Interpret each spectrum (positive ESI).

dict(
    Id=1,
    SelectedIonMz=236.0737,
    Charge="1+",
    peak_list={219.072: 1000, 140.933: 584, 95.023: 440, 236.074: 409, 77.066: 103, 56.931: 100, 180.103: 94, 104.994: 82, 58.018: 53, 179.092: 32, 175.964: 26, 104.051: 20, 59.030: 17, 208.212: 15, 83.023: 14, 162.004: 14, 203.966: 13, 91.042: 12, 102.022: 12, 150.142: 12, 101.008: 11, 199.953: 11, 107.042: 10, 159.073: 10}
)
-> Composition C12H14NO2S+; not identified further. A better scan would help confirm this. Elutes at 8.7 min.

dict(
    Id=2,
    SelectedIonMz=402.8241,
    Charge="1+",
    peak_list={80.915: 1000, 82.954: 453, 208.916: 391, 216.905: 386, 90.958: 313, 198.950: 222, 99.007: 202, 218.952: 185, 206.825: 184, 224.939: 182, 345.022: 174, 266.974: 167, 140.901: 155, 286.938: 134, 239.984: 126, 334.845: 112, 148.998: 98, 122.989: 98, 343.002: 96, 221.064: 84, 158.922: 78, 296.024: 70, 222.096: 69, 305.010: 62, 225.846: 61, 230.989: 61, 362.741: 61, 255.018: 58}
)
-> Likely inorganic or metal-containing ion. (p = 0.65). Elutes at 8.7 min.

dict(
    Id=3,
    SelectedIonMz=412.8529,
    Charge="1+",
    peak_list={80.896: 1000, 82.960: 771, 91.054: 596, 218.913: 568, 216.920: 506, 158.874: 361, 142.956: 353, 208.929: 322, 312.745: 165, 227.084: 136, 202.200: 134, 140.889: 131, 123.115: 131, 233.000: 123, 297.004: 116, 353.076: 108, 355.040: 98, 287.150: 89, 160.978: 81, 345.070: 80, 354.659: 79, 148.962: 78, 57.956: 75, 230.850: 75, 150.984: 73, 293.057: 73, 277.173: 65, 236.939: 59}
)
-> Likely inorganic or metal-containing ion. (p = 0.65). Elutes at 8.7 min.

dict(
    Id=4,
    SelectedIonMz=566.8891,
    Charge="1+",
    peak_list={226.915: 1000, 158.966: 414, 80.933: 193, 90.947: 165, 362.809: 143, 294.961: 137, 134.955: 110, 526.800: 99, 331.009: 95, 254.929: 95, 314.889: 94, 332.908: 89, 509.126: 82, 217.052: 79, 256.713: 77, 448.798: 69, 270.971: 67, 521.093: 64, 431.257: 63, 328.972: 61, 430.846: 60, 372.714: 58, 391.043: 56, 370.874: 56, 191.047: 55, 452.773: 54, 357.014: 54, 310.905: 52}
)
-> Likely inorganic or metal-containing ion. (p = 0.65). Elutes at 8.7 min.

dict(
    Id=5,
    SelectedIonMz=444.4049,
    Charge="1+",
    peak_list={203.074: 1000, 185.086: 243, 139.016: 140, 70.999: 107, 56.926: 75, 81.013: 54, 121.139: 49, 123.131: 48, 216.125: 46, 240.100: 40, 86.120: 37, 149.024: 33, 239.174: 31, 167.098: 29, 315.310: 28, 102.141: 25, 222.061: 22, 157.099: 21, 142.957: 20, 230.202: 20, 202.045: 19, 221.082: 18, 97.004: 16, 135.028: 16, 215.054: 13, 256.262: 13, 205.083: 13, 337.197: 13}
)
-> Best ion formula, uncertain: C26H54NO4+. Elutes at 8.7 min.

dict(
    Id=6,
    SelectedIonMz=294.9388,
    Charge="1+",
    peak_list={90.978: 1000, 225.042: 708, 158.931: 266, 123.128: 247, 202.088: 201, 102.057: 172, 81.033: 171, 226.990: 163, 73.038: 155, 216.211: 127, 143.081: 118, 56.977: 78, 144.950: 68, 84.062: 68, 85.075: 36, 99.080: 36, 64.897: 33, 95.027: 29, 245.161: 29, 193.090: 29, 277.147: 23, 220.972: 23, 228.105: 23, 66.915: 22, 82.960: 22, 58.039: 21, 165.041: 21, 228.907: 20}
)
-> Reads as salt cluster ion (C4O4F6Na3+). A better scan would help confirm this. (p = 0.87). Elutes at 8.7 min.

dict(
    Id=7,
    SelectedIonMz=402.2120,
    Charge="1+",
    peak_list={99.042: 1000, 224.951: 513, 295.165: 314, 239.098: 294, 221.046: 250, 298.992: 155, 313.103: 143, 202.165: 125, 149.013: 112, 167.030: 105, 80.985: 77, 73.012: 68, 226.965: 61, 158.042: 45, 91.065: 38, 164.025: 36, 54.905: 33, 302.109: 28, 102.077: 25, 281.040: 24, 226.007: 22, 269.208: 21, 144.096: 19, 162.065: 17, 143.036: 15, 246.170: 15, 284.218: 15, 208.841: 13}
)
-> Likely siloxane background ion. A better scan would help confirm this. (p = 0.93). Elutes at 8.7 min.

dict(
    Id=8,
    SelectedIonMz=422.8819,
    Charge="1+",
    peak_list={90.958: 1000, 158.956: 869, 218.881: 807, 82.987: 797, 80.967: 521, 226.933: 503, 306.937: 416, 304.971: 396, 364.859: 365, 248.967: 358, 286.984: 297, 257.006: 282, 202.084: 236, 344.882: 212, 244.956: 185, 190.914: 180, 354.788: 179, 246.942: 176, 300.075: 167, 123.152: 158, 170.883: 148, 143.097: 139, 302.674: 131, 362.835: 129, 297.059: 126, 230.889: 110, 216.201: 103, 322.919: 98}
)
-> Likely inorganic or metal-containing ion. (p = 0.65). Elutes at 8.7 min.

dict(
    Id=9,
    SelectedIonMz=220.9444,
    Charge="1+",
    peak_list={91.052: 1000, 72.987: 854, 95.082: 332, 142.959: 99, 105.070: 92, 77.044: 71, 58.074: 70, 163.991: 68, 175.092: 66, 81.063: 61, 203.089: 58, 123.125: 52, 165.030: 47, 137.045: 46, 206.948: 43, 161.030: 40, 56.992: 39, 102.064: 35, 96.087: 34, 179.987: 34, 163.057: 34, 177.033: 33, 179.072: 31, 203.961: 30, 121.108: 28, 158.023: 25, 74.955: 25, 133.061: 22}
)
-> Likely siloxane background ion. A better scan would help confirm this. (p = 0.93). Elutes at 8.7 min.

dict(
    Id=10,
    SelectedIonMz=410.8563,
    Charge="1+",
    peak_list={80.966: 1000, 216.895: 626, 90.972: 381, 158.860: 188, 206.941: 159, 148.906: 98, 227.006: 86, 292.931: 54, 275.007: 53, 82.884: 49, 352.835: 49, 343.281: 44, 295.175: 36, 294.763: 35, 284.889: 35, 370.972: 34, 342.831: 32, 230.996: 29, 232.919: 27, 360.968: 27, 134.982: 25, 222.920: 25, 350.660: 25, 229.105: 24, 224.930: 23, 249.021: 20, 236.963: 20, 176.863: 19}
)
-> Likely inorganic or metal-containing ion. (p = 0.65). Elutes at 8.7 min.

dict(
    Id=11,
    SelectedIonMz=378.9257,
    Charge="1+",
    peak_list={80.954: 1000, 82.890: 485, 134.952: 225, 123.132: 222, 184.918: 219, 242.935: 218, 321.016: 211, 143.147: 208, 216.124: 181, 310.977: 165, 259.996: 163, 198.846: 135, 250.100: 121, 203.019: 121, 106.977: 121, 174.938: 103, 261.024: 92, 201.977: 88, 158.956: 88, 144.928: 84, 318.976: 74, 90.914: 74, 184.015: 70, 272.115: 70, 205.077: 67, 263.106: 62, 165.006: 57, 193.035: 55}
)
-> Likely inorganic or metal-containing ion. A better scan would help confirm this. (p = 0.78). Elutes at 8.7 min.

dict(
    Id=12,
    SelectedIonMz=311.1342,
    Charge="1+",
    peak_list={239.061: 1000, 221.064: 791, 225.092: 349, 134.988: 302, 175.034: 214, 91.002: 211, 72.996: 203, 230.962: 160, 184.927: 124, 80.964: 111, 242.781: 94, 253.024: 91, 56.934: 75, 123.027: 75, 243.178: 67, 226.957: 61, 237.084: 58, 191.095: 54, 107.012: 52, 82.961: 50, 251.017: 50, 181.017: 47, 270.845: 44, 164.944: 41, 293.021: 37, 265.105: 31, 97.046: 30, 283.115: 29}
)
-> Likely siloxane background ion. A better scan would help confirm this. (p = 0.93). Elutes at 8.7 min.

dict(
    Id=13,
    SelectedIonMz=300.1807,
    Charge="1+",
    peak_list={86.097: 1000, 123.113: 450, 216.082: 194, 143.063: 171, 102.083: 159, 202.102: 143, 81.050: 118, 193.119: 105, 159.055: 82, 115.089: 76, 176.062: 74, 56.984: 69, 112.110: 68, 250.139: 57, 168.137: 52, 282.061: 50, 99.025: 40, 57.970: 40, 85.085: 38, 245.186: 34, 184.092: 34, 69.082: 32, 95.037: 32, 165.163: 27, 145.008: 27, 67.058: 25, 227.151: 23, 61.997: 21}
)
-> Best ion formula, uncertain: C15H26NO5+. Elutes at 8.7 min.

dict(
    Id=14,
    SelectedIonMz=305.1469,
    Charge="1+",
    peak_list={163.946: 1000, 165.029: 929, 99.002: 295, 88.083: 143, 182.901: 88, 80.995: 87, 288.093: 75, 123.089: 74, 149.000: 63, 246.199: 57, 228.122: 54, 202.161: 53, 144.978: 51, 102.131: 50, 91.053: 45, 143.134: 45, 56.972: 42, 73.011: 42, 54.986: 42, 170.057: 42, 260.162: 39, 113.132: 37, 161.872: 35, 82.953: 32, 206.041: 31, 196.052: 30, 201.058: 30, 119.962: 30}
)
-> Composition C14H22N2NaO4+; not identified further. A better scan would help confirm this. Some main peaks are unassigned, so the spectrum may be mixed. Elutes at 8.7 min.

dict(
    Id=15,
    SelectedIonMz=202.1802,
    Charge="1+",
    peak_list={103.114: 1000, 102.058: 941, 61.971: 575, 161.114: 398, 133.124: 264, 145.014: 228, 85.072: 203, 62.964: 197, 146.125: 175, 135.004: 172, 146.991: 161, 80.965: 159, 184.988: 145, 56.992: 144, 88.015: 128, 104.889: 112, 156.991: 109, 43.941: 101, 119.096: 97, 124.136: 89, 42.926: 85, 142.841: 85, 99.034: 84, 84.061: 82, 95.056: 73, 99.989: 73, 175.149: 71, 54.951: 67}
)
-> Best ion formula, uncertain: C11H24NO2+. Some main peaks are unassigned, so the spectrum may be mixed. Elutes at 8.7 min.

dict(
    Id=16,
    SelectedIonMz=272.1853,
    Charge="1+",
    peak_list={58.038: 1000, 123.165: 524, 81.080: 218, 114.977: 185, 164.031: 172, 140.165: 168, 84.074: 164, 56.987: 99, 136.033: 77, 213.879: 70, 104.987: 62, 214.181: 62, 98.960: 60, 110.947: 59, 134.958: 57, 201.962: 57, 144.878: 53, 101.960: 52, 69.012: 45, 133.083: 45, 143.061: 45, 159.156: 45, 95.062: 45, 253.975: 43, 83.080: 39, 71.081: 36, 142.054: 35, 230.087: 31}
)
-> Composition C14H26NO4+; not identified further. A better scan would help confirm this. Some main peaks are unassigned, so the spectrum may be mixed. Elutes at 8.7 min.

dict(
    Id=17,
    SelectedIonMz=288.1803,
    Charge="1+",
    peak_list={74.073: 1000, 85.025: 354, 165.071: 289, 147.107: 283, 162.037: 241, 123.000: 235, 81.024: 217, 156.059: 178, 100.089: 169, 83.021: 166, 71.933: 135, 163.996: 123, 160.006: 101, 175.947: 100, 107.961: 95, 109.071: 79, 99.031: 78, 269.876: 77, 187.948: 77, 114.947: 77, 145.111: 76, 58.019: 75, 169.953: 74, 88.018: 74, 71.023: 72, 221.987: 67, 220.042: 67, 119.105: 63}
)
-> Best ion formula, uncertain: C14H26NO5+. Elutes at 8.7 min.

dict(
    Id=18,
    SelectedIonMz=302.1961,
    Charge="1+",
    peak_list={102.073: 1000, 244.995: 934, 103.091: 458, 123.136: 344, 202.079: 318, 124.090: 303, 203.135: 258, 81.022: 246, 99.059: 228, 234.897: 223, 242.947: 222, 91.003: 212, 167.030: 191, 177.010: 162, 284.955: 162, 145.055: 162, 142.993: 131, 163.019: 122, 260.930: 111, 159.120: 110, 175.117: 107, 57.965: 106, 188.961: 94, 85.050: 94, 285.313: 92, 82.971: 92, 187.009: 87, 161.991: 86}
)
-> Best ion formula, uncertain: C15H28NO5+. Some main peaks are unassigned, so the spectrum may be mixed. Elutes at 8.7 min.

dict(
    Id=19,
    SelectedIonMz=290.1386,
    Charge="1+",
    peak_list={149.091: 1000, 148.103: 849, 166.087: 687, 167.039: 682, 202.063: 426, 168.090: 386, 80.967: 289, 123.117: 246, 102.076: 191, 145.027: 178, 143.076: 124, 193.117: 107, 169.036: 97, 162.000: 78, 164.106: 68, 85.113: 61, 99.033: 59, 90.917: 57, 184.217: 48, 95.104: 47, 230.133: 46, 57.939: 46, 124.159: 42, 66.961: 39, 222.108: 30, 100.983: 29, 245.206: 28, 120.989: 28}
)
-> Best ion formula, uncertain: C16H20NO4+. Some main peaks are unassigned, so the spectrum may be mixed. Elutes at 8.7 min.

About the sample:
Source: Homo sapiens
Instrument: Orbitrap Eclipse
Run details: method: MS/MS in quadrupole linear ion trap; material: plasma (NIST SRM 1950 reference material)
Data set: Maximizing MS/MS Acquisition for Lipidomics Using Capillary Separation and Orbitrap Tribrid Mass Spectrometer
